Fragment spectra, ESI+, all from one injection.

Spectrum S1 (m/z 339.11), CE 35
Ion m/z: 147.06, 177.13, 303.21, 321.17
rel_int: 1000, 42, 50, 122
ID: Tentative composition C16H19O8+. This spectrum alone may not be enough to confirm it. Confidence 0.81. Observed at 20.3 min.
Structure candidates for C16H18O8 [M+H]+, most likely first: 0.16 O=C(C=Cc1ccc(O)cc1)OC1CC(O)(C(=O)O)CC(O)C1O; 0.07 4-P-Coumaroylquinic acid, O=C(C=Cc1ccc(O)cc1)OC1C(O)CC(O)(C(=O)O)CC1O; 0.03 O=C(C=Cc1ccc(O)cc1)OC1(C(=O)O)CC(O)C(O)C(O)C1; 0.03 O=C(C=Cc1ccc(O)cc1)OC(=O)C1(O)CC(O)C(O)C(O)C1; 0.71 not listed

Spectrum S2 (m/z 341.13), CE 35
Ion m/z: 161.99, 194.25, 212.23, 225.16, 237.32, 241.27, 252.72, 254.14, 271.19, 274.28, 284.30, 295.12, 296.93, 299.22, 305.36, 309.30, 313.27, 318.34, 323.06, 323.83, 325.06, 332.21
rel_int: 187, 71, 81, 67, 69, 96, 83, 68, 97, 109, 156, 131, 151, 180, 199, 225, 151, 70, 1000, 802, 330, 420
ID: Tentative composition C15H21N2O7+. This spectrum alone may not be enough to confirm it. Observed at 20.4 min.

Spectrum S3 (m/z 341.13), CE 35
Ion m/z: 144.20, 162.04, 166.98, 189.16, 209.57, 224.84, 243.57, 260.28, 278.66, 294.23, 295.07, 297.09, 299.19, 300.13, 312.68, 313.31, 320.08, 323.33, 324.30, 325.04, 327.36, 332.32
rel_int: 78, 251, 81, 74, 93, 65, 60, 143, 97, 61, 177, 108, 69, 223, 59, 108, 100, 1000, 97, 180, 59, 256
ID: Tentative composition C15H21N2O7+. This spectrum alone may not be enough to confirm it. Observed at 20.5 min.

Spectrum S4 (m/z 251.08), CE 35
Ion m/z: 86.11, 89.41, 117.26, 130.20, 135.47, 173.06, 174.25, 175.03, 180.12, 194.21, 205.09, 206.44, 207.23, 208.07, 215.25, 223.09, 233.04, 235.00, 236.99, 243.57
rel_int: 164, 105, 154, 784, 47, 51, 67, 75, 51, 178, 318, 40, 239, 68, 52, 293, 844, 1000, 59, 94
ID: Tentative composition C12H15N2O2S+. This spectrum alone may not be enough to confirm it. Observed at 20.6 min.

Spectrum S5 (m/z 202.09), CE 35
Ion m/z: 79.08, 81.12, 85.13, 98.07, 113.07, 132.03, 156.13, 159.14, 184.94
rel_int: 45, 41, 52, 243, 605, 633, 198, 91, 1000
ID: Tentative composition C9H16NO2S+. This spectrum alone may not be enough to confirm it. Observed at 21.2 min.

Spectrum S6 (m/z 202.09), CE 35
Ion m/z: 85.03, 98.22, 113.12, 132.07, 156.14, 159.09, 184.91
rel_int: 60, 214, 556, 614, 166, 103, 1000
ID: Tentative composition C9H16NO2S+. This spectrum alone may not be enough to confirm it. Observed at 21.2 min.

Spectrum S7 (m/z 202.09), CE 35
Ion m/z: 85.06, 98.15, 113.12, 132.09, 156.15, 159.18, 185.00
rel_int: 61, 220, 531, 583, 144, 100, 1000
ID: Tentative composition C9H16NO2S+. This spectrum alone may not be enough to confirm it. Observed at 21.3 min.

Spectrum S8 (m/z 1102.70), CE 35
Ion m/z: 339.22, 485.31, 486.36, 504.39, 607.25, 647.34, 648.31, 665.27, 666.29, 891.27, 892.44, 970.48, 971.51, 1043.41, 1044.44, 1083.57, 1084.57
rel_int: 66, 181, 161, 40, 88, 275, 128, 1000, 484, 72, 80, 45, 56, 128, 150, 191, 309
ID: Tentative composition C56H100N3O18+. This spectrum alone may not be enough to confirm it. Confidence 0.54. Observed at 21.4 min.

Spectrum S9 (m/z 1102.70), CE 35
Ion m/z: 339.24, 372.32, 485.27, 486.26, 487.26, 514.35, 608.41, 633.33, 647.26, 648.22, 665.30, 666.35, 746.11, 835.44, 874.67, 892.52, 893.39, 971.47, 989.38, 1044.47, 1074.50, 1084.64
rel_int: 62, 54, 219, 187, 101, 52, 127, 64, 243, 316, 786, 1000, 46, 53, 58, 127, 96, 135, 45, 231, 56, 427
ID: Tentative composition C56H100N3O18+. This spectrum alone may not be enough to confirm it. Confidence 0.55. Observed at 22.0 min.

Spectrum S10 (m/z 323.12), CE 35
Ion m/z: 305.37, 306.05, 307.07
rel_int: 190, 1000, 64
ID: Tentative composition C15H19N2O6+. This spectrum alone may not be enough to confirm it. Observed at 23.1 min.

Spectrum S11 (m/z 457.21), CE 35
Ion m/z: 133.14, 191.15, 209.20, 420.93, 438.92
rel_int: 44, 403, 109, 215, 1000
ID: Tentative composition C22H33O10+. This spectrum alone may not be enough to confirm it. Observed at 24.3 min.

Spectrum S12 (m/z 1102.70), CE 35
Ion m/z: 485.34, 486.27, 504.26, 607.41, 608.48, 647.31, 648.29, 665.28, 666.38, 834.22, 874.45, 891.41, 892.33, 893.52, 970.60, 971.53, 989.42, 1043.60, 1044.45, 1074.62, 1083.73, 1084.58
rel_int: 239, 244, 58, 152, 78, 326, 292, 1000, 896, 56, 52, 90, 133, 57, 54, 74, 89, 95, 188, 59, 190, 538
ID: Tentative composition C56H100N3O18+. This spectrum alone may not be enough to confirm it. Confidence 0.56. Observed at 24.3 min.

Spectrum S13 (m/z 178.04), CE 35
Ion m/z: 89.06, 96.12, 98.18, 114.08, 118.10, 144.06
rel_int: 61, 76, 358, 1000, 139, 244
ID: Tentative composition C6H12NOS2+. This spectrum alone may not be enough to confirm it. Observed at 24.7 min.

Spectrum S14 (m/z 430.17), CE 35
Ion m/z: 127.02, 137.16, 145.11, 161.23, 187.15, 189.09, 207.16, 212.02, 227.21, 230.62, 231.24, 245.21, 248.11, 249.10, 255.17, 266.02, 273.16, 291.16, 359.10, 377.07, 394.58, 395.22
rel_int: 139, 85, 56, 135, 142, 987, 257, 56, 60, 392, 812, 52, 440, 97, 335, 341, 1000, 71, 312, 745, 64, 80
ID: Tentative composition C19H28NO10+. This spectrum alone may not be enough to confirm it. Observed at 26.3 min.

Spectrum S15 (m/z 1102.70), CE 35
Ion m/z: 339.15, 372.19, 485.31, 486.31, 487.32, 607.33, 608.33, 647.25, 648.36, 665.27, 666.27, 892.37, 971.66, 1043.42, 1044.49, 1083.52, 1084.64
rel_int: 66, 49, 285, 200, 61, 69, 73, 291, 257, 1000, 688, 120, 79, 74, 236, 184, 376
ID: Tentative composition C56H100N3O18+. This spectrum alone may not be enough to confirm it. Confidence 0.59. Observed at 26.8 min.

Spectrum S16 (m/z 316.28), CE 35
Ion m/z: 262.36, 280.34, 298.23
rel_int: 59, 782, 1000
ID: Tentative composition C18H38NO3+. This spectrum alone may not be enough to confirm it. Observed at 33.1 min.

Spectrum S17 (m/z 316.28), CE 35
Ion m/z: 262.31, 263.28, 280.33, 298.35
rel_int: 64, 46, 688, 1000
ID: Tentative composition C18H38NO3+. This spectrum alone may not be enough to confirm it. Observed at 33.5 min.

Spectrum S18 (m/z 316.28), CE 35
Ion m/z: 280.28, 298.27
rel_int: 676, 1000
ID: Tentative composition C18H38NO3+. This spectrum alone may not be enough to confirm it. Observed at 33.5 min.

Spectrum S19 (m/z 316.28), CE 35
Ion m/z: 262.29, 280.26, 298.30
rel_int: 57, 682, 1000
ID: Tentative composition C18H38NO3+. This spectrum alone may not be enough to confirm it. Observed at 33.5 min.

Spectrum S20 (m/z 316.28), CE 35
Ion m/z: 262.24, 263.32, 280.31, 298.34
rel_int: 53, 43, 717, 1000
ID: Tentative composition C18H38NO3+. This spectrum alone may not be enough to confirm it. Observed at 33.6 min.

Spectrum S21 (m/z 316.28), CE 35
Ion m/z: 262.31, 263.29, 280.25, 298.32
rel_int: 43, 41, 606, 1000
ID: Tentative composition C18H38NO3+. This spectrum alone may not be enough to confirm it. Observed at 33.6 min.

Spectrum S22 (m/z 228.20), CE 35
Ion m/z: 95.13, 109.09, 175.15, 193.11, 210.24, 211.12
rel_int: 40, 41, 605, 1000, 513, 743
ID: Tentative composition C13H26NO2+. This spectrum alone may not be enough to confirm it. Observed at 34.9 min.

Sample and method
Species named by the depositors: Brassica oleracea var. capitata
Instrument: LTQ-FT (Thermo Fisher Scientific)
Run details: tissue: leaf; treatment: 0t compost; cultivar: YR Seisyun
Project: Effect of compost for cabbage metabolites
